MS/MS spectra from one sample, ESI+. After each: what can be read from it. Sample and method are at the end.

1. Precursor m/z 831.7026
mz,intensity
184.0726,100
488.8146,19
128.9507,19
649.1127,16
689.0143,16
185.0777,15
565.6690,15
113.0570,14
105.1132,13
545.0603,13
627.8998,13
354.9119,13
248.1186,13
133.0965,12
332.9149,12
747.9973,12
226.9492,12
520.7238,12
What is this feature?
By mass alone: 133.0965 C5H13N2O2+, 105.1132 C3H13N4+. RT = 5.6 min

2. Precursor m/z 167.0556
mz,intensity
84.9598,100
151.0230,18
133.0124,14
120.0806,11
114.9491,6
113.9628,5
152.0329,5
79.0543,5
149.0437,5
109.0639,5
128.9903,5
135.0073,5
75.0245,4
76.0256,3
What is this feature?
Not annotated. RT = 2.9 min

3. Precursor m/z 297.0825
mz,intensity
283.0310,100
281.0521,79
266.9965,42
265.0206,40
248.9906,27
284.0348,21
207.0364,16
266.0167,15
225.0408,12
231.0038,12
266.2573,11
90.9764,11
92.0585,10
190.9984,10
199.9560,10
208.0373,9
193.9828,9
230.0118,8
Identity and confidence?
Reads as siloxane background ion. RT = 6.0 min

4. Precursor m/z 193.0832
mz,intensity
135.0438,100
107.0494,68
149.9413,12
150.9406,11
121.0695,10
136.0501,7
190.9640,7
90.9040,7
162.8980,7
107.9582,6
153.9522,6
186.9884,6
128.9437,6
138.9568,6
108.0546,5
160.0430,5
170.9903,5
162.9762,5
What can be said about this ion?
Tentative composition C9H14NaO3+. This scan alone may not settle the call. RT = 2.5 min

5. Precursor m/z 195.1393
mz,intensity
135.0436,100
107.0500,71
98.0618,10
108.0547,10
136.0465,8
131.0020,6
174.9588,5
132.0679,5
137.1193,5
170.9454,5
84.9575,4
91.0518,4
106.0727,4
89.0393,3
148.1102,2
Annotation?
Tentative composition C12H19O2+. This scan alone may not settle the call. Much of the strong signal is not assigned to this ion. RT = 4.7 min

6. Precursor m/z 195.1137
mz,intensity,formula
135.0446,100,C8H7O2+ (C2H8N2 lost)
107.0490,80,C7H7O+ (C3H8N2O lost)
136.0474,20,
84.9590,14,
139.0530,14,
162.0808,7,
179.0067,6,
79.0572,6,
125.0337,6,C5H5N2O2+ (C5H10 lost)
108.0515,6,
134.9916,6,
149.1036,6,
188.9703,6,
86.9559,5,
74.9735,5,
142.0030,5,
153.0669,5,
132.9729,4,
Best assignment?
The ion is C10H15N2O2+. This scan alone may not settle the call. RT = 3.7 min.
Structure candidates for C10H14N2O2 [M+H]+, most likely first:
  0.05 2-aminoethyl 4-(aminomethyl)benzoate, NCCOC(=O)c1ccc(CN)cc1
  0.03 N-(2-aminoethyl)-2-(4-hydroxyphenyl)acetamide, NCCNC(=O)Cc1ccc(O)cc1
  0.03 4-[(2-aminoethylamino)methyl]benzoic acid, NCCNCc1ccc(C(=O)O)cc1
  0.89 something else

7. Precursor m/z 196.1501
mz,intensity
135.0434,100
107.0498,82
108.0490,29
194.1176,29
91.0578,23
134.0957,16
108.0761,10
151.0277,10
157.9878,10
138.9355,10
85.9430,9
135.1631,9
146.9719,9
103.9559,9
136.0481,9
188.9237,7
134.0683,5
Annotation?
No confident match or formula. RT = 5.9 min

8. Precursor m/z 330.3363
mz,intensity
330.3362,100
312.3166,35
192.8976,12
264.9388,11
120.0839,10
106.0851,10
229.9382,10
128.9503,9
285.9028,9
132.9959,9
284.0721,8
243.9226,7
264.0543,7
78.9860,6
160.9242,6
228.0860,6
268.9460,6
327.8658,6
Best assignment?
The ion is C20H44NO2+. This scan alone may not settle the call. RT = 5.8 min

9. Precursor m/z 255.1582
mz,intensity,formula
149.1332,100,C11H17+
109.1018,93,C8H13+
195.1393,49,
151.1482,41,C11H19+
139.0758,39,C8H11O2+
167.1405,34,
107.0845,31,C8H11+
125.0950,31,
135.1173,24,C10H15+
95.0872,23,
153.0891,23,
173.1329,23,C13H17+ (CH6O4 lost)
125.1322,22,C9H17+
147.1197,15,
84.9614,15,
93.0683,15,
194.9542,14,
133.0987,13,
Identity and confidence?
Tentative composition C14H23O4+. This scan alone may not settle the call. RT = 4.7 min

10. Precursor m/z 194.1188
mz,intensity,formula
107.0497,100,C7H7O+ (C4H9NO lost)
135.0427,52,
194.1206,14,
181.9476,10,
77.0373,8,
136.0435,8,
158.0285,7,
80.9933,7,
122.9739,6,
106.9916,6,
118.9221,6,
131.9254,6,
135.0914,6,
118.0654,6,C8H8N+ (C3H8O2 lost)
121.1021,6,C9H13+ (C2H3NO2 lost)
119.9654,5,
109.0664,5,
123.0783,5,
What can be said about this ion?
Tentative composition C11H16NO2+. This scan alone may not settle the call. RT = 2.6 min

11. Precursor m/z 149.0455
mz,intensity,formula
133.0139,100,C5H9S2+ (CH4 lost)
75.0269,27,C3H7S+ (C3H6S lost)
114.9993,17,
91.0562,15,
134.0126,12,
107.0716,10,
117.9905,9,
122.0121,9,
93.0356,8,
114.9471,7,
76.0240,7,
104.9815,6,
135.0164,6,
90.9045,5,
Which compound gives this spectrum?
Ion C6H13S2+, likely [M+H]+ of C6H12S2; structure open. This scan alone may not settle the call. RT = 2.9 min.
Structure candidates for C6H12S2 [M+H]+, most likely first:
  0.09 Allyl propyl disulfide, C=CCSSCCC
  0.04 1-Propenyl propyl disulfide, CC=CSSCCC
  0.03 2,2-dimethyl-1,3-dithiane, CC1(C)SCCCS1
  0.84 something else

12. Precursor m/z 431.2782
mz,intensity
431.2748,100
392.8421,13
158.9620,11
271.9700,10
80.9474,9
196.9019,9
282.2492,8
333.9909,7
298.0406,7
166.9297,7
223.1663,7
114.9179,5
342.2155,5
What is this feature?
The ion is C24H40NaO5+. This scan alone may not settle the call. RT = 4.9 min

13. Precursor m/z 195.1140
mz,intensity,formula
135.0439,100,C8H7O2+ (C2H8N2 lost)
107.0491,14,C7H7O+ (C3H8N2O lost)
136.0539,8,
148.0731,8,
97.0654,7,C6H9O+ (C4H6N2O lost)
124.1112,6,C8H14N+ (C2HNO2 lost)
154.0725,6,
139.0082,5,
108.9938,5,
98.0594,5,C5H8NO+ (C5H7NO lost)
134.9397,5,
162.9269,5,
133.9640,5,
99.9872,4,
131.9166,4,
137.9337,4,
170.9443,4,
108.0557,4,
Best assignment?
Tentative composition C10H15N2O2+. This scan alone may not settle the call. RT = 2.9 min

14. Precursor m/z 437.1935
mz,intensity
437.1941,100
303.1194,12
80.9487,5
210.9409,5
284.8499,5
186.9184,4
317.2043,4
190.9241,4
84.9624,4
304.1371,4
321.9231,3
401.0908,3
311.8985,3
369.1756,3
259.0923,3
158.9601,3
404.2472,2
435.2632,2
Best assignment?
Tentative composition C24H30NaO6+. This scan alone may not settle the call. RT = 5.5 min

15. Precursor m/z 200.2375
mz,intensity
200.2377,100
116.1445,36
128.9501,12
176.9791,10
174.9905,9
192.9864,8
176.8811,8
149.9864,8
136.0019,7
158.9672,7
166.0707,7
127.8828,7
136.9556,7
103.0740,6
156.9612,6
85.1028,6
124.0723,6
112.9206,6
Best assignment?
The ion is C13H30N+. This scan alone may not settle the call. RT = 3.8 min

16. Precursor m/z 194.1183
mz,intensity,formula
135.0446,100,C8H7O2+ (C3H9N lost)
107.0495,68,C7H7O+ (C4H9NO lost)
136.0467,29,
108.0554,13,
114.9222,11,
194.1177,10,precursor
102.9236,10,
124.0863,9,
80.9462,7,
91.0521,7,
77.0365,5,
85.0481,5,
Annotation?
The ion is C11H16NO2+. This scan alone may not settle the call. RT = 4.8 min.
Structure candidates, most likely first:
  0.13 (4-carboxyphenyl)methyl-trimethylazanium, C[N+](C)(C)Cc1ccc(C(=O)O)cc1 as [M]+
  0.03 2-phenyl-2-(trimethylazaniumyl)acetate, C[N+](C)(C)C(C(=O)[O-])c1ccccc1 as [M+H]+
  0.03 C[N+](C)(C)CC(=O)c1ccc(O)cc1 as [M]+ (in silico)
  0.81 something else

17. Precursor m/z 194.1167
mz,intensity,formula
135.0437,100,C8H7O2+ (C3H9N lost)
107.0470,28,
136.0513,12,C8H8O2+•
136.9326,11,
84.9595,11,
185.0480,8,
132.9298,8,
154.0693,7,
168.9812,7,
131.9270,7,
156.0078,7,
110.9143,6,
194.1150,6,
151.0494,6,
109.0512,6,
108.0576,5,
177.0080,5,
137.0828,4,
Annotation?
The ion is C11H16NO2+. This scan alone may not settle the call. RT = 3.8 min.
Structure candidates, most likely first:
  0.13 (4-carboxyphenyl)methyl-trimethylazanium, C[N+](C)(C)Cc1ccc(C(=O)O)cc1 as [M]+
  0.03 2-phenyl-2-(trimethylazaniumyl)acetate, C[N+](C)(C)C(C(=O)[O-])c1ccccc1 as [M+H]+
  0.03 C[N+](C)(C)CC(=O)c1ccc(O)cc1 as [M]+ (in silico)
  0.81 something else

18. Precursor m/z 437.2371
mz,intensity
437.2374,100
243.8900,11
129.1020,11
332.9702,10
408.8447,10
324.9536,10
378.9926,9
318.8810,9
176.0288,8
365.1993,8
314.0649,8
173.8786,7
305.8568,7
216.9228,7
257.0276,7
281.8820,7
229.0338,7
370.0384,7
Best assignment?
The ion is C19H34N4NaO6+. Another ion of the same compound would help confirm this. RT = 2.5 min

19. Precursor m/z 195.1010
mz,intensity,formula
95.0496,100,C6H7O+
135.0427,61,
121.0273,47,
107.0489,42,C7H7O+ (C4H8O2 lost)
96.0512,18,
77.0404,15,
149.0592,14,C9H9O2+ (C2H6O lost)
167.0731,10,
105.0468,10,
139.0405,8,
91.0550,7,C7H7+
81.0701,6,C6H9+
151.0840,5,
169.1308,5,
109.0629,4,
139.0765,4,
123.0340,4,
124.1105,4,
What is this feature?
Ion C11H15O3+, likely [M+H]+ of C11H14O3; structure open. This scan alone may not settle the call. RT = 5.5 min.
Structure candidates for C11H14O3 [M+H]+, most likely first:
  0.15 Butyl paraben, CCCCOC(=O)c1ccc(O)cc1
  0.05 Isobutyl 4-hydroxybenzoate, CC(C)COC(=O)c1ccc(O)cc1
  0.80 something else

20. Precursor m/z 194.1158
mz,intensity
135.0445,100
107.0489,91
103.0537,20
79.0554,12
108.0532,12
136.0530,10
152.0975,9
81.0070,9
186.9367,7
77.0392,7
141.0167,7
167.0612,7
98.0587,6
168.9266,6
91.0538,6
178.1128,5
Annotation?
By mass alone: 103.0537 C8H7+, 91.0538 C7H7+. RT = 5.9 min

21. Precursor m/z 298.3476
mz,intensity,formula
298.3460,100,precursor
186.2210,58,C12H28N+
102.1277,3,C6H16N+
187.2238,3,
108.0788,2,
240.9170,2,
81.0702,2,
85.1016,2,
159.0197,2,
161.0142,2,
118.9441,2,
172.9799,2,
184.2033,2,
194.9458,2,
163.9718,2,
185.2014,2,
136.9155,1,
Best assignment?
The ion is C20H44N+. This scan alone may not settle the call. RT = 5.8 min

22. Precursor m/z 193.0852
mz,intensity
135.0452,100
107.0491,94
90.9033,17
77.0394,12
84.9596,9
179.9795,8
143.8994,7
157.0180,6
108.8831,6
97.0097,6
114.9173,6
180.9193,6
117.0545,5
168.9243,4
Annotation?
The ion is C11H13O3+. This scan alone may not settle the call. RT = 2.6 min

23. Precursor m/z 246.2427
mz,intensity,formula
246.2435,100,precursor
88.0751,23,C4H10NO+
228.2324,15,C14H30NO+ (H2O lost)
102.0914,10,C5H12NO+
106.0880,7,
202.2153,7,C12H28NO+ (C2H4O lost)
107.0916,4,
84.9603,3,
180.9038,3,
184.2067,3,C12H26N+ (C2H6O2 lost)
91.0580,3,
98.0605,3,
188.9522,3,
89.0804,3,
229.2368,2,
185.2123,2,
208.9485,2,
200.2015,2,C12H26NO+ (C2H6O lost)
Identity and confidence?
Ion C14H32NO2+, likely [M+H]+ of C14H31NO2; structure open. This scan alone may not settle the call. RT = 3.6 min.
Structure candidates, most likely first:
  0.36 2-[decyl(2-hydroxyethyl)amino]ethanol, CCCCCCCCCCN(CCO)CCO as [M+H]+
  0.14 Myristic acid, CCCCCCCCCCCCCC(=O)O as [M+NH4]+
  0.50 something else

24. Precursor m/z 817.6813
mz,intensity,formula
184.0739,100,C5H15NO4P+
86.0952,23,
185.0751,12,
610.1699,11,
150.9854,11,
794.6168,10,
140.0681,10,
361.9848,9,
274.8898,9,
462.7929,9,
225.8788,8,
444.7851,8,
696.5006,8,
288.9202,8,
729.9000,8,
129.1056,8,
417.2619,8,
310.9285,7,
What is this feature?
Ion C46H94N2O7P+, likely [M+NH4]+ of C46H90NO7P; structure open. RT = 6.1 min

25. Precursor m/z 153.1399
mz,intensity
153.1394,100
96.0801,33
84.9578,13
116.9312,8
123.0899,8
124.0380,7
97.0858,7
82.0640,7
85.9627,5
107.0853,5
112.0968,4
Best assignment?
By mass alone: 107.0853 C8H11+. RT = 5.7 min

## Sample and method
Acquired on: maXis
Run type: blank
Method: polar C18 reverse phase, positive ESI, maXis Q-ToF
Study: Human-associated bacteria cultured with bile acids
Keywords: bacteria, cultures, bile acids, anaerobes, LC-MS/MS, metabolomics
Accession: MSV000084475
